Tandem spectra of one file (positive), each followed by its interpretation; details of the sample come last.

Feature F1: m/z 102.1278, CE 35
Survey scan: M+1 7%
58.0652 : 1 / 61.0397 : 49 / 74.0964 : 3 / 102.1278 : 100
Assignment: Composition C6H16N+; not identified further. Retention 8.6 min.

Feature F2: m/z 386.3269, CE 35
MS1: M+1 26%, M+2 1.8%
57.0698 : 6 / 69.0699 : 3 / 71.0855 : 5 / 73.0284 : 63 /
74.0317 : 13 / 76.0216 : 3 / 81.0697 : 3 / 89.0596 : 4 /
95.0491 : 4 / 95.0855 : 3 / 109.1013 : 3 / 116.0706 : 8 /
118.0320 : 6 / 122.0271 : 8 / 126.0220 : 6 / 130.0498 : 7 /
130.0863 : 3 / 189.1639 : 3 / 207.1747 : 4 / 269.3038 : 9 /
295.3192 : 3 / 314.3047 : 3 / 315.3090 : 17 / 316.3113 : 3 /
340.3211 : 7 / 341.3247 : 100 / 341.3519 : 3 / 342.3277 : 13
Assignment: Tentative composition C22H44NO4+. Some main peaks are unassigned, so the spectrum may be mixed. Retention 8.6 min.

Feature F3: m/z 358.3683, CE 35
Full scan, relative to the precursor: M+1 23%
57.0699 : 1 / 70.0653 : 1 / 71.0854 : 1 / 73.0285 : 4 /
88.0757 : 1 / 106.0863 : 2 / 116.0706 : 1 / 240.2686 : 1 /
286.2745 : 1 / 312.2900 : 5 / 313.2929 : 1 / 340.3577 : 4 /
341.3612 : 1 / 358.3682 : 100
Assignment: Tentative composition C22H48NO2+. (p = 0.72). Retention 8.6 min.
Structure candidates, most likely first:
  0.14 Stearyldiethanolamine, CCCCCCCCCCCCCCCCCCN(CCO)CCO as [M+H]+
  0.10 behenic-acid, CCCCCCCCCCCCCCCCCCCCCC(=O)O as [M+NH4]+
  0.76 not listed
Peak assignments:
  57.0699 C4H9+
  70.0653 C4H8N+
  71.0854 C5H11+
  73.0285 C3H5O2+
  88.0757 C4H10NO+
  106.0863 C4H12NO2+
  240.2686 C16H34N+
  286.2745 C17H36NO2+ (C5H12 lost)
  340.3577 C22H46NO+ (H2O lost)
  358.3682 C22H48NO2+ (precursor)

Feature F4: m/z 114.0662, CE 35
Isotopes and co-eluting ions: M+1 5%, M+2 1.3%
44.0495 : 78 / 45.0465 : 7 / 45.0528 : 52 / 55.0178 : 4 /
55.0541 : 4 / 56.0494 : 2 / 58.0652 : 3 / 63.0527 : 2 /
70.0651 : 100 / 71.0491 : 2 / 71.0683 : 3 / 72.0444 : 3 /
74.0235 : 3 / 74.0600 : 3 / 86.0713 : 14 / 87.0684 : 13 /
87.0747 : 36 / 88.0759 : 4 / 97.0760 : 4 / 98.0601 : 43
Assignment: Composition C4H8N3O+; not identified further. Retention 8.6 min.

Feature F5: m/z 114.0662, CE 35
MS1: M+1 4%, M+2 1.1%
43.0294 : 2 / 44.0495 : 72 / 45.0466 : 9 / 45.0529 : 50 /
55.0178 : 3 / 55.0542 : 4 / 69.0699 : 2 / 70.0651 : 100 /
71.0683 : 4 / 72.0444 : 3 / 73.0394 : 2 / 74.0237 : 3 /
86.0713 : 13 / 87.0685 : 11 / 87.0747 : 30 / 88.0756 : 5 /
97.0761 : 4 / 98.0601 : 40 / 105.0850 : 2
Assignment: Ion C4H8N3O+, likely [M+H]+ of C4H7N3O; structure open. Retention 8.6 min.

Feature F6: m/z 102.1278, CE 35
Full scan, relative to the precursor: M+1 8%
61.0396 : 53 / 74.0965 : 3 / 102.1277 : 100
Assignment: Composition C6H16N+; not identified further. Retention 8.6 min.

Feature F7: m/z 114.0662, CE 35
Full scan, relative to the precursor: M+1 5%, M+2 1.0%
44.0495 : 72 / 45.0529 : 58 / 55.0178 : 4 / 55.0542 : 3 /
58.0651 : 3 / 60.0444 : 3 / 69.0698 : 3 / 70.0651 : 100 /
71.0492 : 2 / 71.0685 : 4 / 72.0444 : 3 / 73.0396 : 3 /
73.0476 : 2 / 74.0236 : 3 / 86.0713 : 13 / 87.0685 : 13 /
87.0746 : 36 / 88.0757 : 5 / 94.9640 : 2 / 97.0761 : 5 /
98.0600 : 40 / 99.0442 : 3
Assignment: Ion C4H8N3O+, likely [M+H]+ of C4H7N3O; structure open. Retention 8.6 min.

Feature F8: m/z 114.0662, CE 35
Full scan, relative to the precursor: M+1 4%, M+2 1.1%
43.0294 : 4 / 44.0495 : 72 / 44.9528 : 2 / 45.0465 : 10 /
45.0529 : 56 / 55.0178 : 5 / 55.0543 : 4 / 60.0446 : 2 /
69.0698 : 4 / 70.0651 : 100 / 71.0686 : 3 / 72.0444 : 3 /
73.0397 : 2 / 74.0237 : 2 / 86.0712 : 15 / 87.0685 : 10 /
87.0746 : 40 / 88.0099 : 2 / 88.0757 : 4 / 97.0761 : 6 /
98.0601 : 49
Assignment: Ion C4H8N3O+, likely [M+H]+ of C4H7N3O; structure open. Retention 8.7 min.

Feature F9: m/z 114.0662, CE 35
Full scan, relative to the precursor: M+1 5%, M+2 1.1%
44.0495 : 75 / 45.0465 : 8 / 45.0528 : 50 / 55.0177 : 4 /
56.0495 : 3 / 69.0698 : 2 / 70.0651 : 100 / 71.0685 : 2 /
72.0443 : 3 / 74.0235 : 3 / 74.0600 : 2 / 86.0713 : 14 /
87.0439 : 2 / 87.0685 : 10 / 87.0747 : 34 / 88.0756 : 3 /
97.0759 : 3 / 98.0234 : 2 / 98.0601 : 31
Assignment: Ion C4H8N3O+, likely [M+H]+ of C4H7N3O; structure open. Retention 8.6 min.

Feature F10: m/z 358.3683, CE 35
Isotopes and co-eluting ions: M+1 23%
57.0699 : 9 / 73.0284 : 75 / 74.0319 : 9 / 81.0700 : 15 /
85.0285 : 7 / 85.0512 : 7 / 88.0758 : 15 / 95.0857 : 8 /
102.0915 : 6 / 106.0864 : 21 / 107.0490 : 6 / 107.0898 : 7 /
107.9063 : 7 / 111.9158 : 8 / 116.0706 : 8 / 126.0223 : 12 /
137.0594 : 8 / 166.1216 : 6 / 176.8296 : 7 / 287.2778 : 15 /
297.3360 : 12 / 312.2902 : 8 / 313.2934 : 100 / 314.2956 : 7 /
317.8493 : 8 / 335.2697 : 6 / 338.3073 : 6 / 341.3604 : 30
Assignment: Tentative composition C22H48NO2+. This scan alone may not settle the call. Some main peaks are unassigned, so the spectrum may be mixed. Retention 8.6 min.

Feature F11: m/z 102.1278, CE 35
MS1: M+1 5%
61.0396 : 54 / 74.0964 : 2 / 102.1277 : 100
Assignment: Composition C6H16N+; not identified further. Retention 8.6 min.

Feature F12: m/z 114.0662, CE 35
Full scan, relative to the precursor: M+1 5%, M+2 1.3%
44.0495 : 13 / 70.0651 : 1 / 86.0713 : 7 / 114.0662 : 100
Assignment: Ion C4H8N3O+, likely [M+H]+ of C4H7N3O; structure open. (p = 0.80). Retention 8.6 min.
Structure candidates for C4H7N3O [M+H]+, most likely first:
  0.30 Creatinine, CN1CC(=O)NC1=N
  0.70 not listed
Peak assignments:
  44.0495 C2H6N+ (C2H2N2O lost)
  86.0713 C3H8N3+ (CO lost)
  114.0662 C4H8N3O+ (precursor)

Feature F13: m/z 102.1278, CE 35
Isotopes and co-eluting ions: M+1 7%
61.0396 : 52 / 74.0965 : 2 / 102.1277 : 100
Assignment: Composition C6H16N+; not identified further. Retention 8.6 min.

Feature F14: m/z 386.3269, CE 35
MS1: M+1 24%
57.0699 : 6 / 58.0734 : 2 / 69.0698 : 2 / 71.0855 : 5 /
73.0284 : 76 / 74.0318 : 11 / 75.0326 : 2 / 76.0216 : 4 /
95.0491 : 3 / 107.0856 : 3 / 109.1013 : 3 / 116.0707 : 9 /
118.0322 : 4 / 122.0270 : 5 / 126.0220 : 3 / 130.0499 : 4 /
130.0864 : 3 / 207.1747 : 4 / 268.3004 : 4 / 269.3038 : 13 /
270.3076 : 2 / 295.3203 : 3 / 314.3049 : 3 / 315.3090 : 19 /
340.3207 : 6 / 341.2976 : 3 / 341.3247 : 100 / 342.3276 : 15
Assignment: Tentative composition C22H44NO4+. Some main peaks are unassigned, so the spectrum may be mixed. Retention 8.6 min.

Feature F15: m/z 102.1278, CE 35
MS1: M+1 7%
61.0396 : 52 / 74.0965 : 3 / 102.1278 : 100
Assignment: Composition C6H16N+; not identified further. Retention 8.6 min.

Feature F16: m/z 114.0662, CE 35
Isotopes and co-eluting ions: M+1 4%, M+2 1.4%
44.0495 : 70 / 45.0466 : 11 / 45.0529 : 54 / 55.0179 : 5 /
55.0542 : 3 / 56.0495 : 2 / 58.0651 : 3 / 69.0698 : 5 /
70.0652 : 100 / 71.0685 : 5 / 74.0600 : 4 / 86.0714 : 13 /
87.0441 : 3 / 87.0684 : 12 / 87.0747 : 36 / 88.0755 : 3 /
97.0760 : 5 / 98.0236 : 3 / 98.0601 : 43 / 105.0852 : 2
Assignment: Ion C4H8N3O+, likely [M+H]+ of C4H7N3O; structure open. Retention 8.6 min.

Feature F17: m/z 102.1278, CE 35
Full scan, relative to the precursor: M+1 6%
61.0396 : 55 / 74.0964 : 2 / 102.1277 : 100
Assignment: Composition C6H16N+; not identified further. Retention 8.6 min.

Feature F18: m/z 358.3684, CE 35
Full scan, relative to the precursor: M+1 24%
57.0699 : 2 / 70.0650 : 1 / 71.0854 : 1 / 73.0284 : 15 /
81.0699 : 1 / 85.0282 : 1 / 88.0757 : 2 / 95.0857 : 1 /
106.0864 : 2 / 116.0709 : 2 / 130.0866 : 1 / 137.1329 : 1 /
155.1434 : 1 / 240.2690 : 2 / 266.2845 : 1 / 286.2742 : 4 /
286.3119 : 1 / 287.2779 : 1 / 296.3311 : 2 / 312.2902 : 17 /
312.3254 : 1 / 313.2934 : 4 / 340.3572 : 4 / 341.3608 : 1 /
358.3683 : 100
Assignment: Tentative composition C22H48NO2+. (p = 0.72). Retention 8.6 min.
Structure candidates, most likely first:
  0.14 Stearyldiethanolamine, CCCCCCCCCCCCCCCCCCN(CCO)CCO as [M+H]+
  0.10 behenic-acid, CCCCCCCCCCCCCCCCCCCCCC(=O)O as [M+NH4]+
  0.76 not listed
Peak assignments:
  57.0699 C4H9+
  70.0650 C4H8N+
  71.0854 C5H11+
  73.0284 C3H5O2+
  81.0699 C6H9+
  88.0757 C4H10NO+
  95.0857 C7H11+
  106.0864 C4H12NO2+
  240.2690 C16H34N+
  286.2742 C17H36NO2+ (C5H12 lost)
  296.3311 C20H42N+ (C2H6O2 lost)
  312.3254 C20H42NO+ (C2H6O lost)
  340.3572 C22H46NO+ (H2O lost)
  358.3683 C22H48NO2+ (precursor)

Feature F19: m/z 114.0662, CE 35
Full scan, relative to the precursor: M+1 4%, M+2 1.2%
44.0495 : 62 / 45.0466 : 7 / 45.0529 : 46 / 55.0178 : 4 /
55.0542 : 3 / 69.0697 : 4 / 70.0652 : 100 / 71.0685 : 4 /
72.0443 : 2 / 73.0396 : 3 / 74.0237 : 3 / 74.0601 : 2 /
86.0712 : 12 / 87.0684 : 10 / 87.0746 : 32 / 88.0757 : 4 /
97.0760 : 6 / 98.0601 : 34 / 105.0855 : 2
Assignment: Ion C4H8N3O+, likely [M+H]+ of C4H7N3O; structure open. Retention 8.6 min.

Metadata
Instrument: Thermo Orbitrap Exploris 480
Run type: pooled QC
Sample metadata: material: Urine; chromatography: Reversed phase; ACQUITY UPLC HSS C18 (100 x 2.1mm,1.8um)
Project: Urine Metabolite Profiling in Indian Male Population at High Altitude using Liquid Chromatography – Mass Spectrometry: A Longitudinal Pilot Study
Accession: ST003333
